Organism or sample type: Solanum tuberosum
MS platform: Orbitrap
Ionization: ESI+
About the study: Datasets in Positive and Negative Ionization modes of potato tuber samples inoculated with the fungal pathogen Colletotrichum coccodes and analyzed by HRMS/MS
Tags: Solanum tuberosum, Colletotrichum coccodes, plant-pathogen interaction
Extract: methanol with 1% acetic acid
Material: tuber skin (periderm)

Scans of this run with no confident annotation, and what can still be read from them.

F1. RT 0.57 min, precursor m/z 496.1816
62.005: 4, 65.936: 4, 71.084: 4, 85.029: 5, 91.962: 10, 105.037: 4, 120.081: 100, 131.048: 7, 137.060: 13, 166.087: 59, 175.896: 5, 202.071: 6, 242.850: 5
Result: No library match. Ranked ion formulas (unconfirmed): C24H34NO6S2+, score 0.39. By mass alone: 120.081 C8H10N+.

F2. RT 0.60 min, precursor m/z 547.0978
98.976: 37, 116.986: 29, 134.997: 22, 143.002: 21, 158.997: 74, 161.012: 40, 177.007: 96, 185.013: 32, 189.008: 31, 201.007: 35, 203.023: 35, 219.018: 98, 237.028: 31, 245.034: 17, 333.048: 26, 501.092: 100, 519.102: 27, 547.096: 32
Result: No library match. Formula: undetermined. Precursor loses CO to 519.102, CH2O2 to 501.092.

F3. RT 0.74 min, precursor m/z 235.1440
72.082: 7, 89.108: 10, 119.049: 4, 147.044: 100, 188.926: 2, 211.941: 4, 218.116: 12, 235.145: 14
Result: Likely Coumaroyl putrescin, NCCCCNC(=O)C=Cc1ccc(O)cc1 (C13H18N2O2, [M+H]+). Class: Cinnamic acids and derivatives.
Fragment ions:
  m/z 72.082 C4H10N+
  m/z 89.108 C4H13N2+
  m/z 119.049 C8H7O+
  m/z 147.044 C9H7O2+ coumaroyl acylium
  m/z 235.145 precursor
Ranked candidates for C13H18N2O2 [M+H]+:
  Coumaroyl putrescin, NCCCCNC(=O)C=Cc1ccc(O)cc1: 90%
  none of these: 10%
